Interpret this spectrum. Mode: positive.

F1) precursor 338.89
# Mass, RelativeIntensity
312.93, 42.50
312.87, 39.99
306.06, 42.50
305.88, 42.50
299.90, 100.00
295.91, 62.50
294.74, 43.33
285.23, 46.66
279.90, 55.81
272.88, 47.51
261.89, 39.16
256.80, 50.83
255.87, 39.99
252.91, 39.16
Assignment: Likely inorganic or metal-containing ion. (p = 0.65). RT = 17.6 min

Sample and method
Mass spectrometer: maXis
Sample: dose: 2 mg per 100 uL; run type: medium control; material: plant feed
Title: Autism MIA mouse model 20140808
Accession: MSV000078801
